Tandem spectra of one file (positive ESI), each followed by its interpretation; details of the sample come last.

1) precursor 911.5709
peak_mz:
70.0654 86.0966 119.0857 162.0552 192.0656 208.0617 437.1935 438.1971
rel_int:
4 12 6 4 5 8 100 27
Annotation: Fragments with one fitting formula: 119.0857 C9H11+, 86.0966 C5H12N+. RT = 4.9 min

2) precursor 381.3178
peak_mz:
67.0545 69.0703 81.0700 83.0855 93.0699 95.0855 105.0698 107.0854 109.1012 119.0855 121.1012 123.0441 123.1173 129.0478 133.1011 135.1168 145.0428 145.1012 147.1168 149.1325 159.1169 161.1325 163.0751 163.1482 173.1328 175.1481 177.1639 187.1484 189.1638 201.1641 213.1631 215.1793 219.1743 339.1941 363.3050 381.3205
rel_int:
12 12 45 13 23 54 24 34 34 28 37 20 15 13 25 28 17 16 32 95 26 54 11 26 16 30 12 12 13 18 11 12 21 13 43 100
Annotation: Fragments with one fitting formula: 161.1325 C12H17+, 149.1325 C11H17+, 109.1012 C8H13+, 95.0855 C7H11+, 81.0700 C6H9+. Candidate ion formulas, none certain: C24H45OS+ (score 0.10, explains 90%). RT = 5.1 min

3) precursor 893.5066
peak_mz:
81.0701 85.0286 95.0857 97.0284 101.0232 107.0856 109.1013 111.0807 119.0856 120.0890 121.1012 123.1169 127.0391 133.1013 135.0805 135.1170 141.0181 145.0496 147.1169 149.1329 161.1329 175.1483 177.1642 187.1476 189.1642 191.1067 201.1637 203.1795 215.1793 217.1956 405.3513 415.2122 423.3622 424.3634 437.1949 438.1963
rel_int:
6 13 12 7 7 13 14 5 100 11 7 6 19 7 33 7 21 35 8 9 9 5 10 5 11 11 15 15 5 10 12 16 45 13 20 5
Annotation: Fragments with one fitting formula: 119.0856 C9H11+, 109.1013 C8H13+, 107.0856 C8H11+, 95.0857 C7H11+, 85.0286 C4H5O2+. RT = 4.8 min

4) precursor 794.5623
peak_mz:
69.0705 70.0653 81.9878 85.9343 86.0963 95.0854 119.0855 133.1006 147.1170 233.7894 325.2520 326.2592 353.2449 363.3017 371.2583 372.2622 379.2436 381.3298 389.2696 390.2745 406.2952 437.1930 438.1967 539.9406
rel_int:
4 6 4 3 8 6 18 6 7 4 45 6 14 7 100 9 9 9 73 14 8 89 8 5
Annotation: Fragments with one fitting formula: 147.1170 C11H15+, 119.0855 C9H11+, 95.0854 C7H11+, 86.0963 C5H12N+, 70.0653 C4H8N+. RT = 4.8 min

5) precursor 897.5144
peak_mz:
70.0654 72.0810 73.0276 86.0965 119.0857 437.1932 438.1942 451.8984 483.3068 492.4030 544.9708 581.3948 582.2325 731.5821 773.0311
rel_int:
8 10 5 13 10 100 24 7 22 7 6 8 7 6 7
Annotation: Fragments with one fitting formula: 119.0857 C9H11+, 86.0965 C5H12N+, 73.0276 C3H5O2+, 72.0810 C4H10N+, 70.0654 C4H8N+. RT = 4.9 min

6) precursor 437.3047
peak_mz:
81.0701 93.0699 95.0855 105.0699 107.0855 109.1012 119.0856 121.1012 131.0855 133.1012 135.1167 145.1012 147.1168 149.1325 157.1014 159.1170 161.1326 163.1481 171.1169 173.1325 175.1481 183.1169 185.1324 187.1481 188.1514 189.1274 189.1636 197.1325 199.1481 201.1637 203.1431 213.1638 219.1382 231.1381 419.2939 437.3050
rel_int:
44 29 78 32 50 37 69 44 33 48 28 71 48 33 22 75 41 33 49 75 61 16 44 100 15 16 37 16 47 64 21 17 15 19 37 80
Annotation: Precursor loses H2O to 419.2939. Ion formula probably C27H42NaO3+. This ion alone may not settle the call. RT = 4.7 min

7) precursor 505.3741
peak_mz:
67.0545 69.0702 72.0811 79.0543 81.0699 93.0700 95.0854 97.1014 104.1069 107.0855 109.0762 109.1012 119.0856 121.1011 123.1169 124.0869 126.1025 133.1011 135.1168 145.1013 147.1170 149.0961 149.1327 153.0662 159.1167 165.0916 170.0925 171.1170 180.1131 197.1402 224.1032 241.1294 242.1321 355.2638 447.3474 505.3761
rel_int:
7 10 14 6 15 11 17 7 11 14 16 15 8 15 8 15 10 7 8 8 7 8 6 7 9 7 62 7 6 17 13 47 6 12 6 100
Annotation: Ion formula probably C28H49N4O4+. RT = 5.1 min.
Chance of each structure for C28H48N4O4 [M+H]+: CCCCCCCCC=CCCCCCCCC(=O)NCCC(=O)NC(Cc1cncn1C)C(=O)O: 0.32 | other: 0.68

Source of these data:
Organism: Mus musculus
Acquired on: Q Exactive
Study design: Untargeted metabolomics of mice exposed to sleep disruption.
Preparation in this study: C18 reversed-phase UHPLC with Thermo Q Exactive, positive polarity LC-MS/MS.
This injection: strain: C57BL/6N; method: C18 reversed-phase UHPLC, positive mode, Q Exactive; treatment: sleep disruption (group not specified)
Project: ONR MouseStudy
Tags: Sleep disruption
